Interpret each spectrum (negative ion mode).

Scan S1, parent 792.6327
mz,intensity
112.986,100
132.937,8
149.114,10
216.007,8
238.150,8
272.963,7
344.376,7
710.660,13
Probably Cer 43:1;O3, C43H85NO4, as [M+CF3COO]-. Another ion of the same compound would help confirm this. RT 19.2 min. Collision energy 30.

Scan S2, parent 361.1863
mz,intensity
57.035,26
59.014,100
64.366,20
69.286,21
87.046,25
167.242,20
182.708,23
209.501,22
Peaks explained: 87.046 C4H7O2-, 59.014 C2H3O2-, 57.035 C3H5O-. Composition C17H29O8-; not identified further. The spectrum may be mixed. RT 19.2 min. Collision energy 30.

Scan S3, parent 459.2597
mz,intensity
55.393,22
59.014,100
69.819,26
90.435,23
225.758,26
Tentative composition C23H39O9-. A better scan would help confirm this. The spectrum may be mixed. RT 19.2 min. Collision energy 30.

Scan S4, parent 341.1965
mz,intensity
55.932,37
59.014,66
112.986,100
Tentative composition C18H29O6-. The spectrum may be mixed. RT 19.2 min. Collision energy 30.

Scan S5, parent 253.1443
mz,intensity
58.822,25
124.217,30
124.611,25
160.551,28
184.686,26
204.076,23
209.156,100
Composition C14H21O4-; not identified further. A better scan would help confirm this. The spectrum may be mixed. RT 19.2 min. Collision energy 30.

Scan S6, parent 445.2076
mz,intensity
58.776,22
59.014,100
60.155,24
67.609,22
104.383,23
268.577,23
Tentative composition C21H33O10-. Another ion of the same compound would help confirm this. The spectrum may be mixed. RT 19.2 min. Collision energy 30.

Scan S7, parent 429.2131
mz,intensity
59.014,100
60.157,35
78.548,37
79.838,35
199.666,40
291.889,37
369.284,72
Tentative composition C21H33O9-. Another ion of the same compound would help confirm this. Some main peaks are unassigned, so the spectrum may be mixed. The spectrum may be mixed. RT 19.2 min. Collision energy 30.

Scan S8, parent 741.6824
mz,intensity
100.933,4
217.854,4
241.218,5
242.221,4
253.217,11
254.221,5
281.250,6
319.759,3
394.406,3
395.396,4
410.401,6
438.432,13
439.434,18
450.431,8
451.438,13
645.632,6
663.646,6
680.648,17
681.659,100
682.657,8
Tentative composition C45H90NO6-. The selected precursor is its M+1 isotope peak. The spectrum may be mixed. RT 19.2 min. Collision energy 30.

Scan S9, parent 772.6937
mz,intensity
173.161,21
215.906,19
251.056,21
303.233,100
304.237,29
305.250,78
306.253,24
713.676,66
Tentative composition C46H92NO7-. The selected precursor is its M+2 isotope peak. RT 19.2 min. Collision energy 30.

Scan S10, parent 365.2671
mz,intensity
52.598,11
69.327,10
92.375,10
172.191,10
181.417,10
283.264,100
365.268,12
Tentative composition C20H38NaO4-. Another ion of the same compound would help confirm this. RT 19.2 min. Collision energy 30.

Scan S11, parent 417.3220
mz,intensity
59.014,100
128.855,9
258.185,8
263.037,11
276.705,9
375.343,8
Tentative composition C23H45O6-. The spectrum may be mixed. RT 19.2 min. Collision energy 30.

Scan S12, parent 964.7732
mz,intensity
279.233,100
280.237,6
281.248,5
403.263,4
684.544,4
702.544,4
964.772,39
Fragments: 702.544 C39H77NO7P-, 279.233 C18H31O2-. Tentatively CCCCCC=CCC=CCCCCCCCC(=O)OC(COC=CCCCCCCCCCCCCCCCCCC)COP(=O)(O)OCCNC(=O)CCCCCCCCCCCCC or a related isomer (C57H108NO8P, [M-H]-). Likely class: Glycerophospholipids. RT 19.2 min. Collision energy 30.
Structure candidates for C57H108NO8P [M-H]-, most likely first: CCCCCC=CCC=CCCCCCCCC(=O)OC(COC=CCCCCCCCCCCCCCCCC)COP(=O)(O)OCCNC(=O)CCCCCCCCCCCCCCC, p=0.30; CCCCCCC=CC=CCCCCCCCC(=O)OC(COC=CCCCCCCCCCCCCCC)COP(=O)(O)OCCNC(=O)CCCCCCCCCCCCCCCCC, p=0.08; CCCCCC=CCC=CCCCCCCCC(=O)OC(COC=CCCCCCCCCCCCCCCCCCC)COP(=O)(O)OCCNC(=O)CCCCCCCCCCCCC, p=0.05; CCCCCC=CCC=CCCCCCCCC(=O)OC(COC=CCCCCCCCCCCCCCCCCCCCC)COP(=O)(O)OCCNC(=O)CCCCCCCCCCC, p=0.05; something else, p=0.52

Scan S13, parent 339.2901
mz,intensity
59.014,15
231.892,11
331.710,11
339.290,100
Tentative composition C21H39O3-. A better scan would help confirm this. The spectrum may be mixed. RT 19.2 min. Collision energy 30.

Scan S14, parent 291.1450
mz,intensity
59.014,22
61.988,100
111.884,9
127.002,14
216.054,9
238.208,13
Tentative composition C13H23O7-. Another ion of the same compound would help confirm this. Some main peaks are unassigned, so the spectrum may be mixed. The spectrum may be mixed. RT 19.2 min. Collision energy 30.

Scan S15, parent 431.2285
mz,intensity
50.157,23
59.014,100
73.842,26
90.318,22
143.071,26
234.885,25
Tentative composition C21H35O9-. A better scan would help confirm this. The spectrum may be mixed. RT 19.2 min. Collision energy 30.

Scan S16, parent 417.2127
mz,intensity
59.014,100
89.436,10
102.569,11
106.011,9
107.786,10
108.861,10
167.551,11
Tentative composition C20H33O9-. A better scan would help confirm this. The spectrum may be mixed. RT 19.2 min. Collision energy 30.

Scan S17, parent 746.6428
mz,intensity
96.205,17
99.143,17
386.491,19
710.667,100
A weak lead: Cer 44:0;O4, C44H89NO5, [M+Cl]-. Another ion of the same compound would help confirm this. RT 19.2 min. Collision energy 30.

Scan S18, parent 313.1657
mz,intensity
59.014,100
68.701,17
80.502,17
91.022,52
Tentative composition C16H25O6-. A better scan would help confirm this. The spectrum may be mixed. RT 19.2 min. Collision energy 30.

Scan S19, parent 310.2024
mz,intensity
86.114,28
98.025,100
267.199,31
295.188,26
Tentative composition C17H28NO4-. A better scan would help confirm this. RT 19.2 min. Collision energy 30.

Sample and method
Organism or sample type: Caenorhabditis elegans
Instrument: Thermo Orbitrap ID-X Tribrid
Time: day 1 adult
Genotype: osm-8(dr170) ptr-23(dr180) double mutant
Method: negative mode lipidomics, C18
Medium: NGM plates with OP50, 51 mM NaCl
Material: whole worms (day 1 adults)
Sample metadata: sample source: C.Elegans tissue
Title: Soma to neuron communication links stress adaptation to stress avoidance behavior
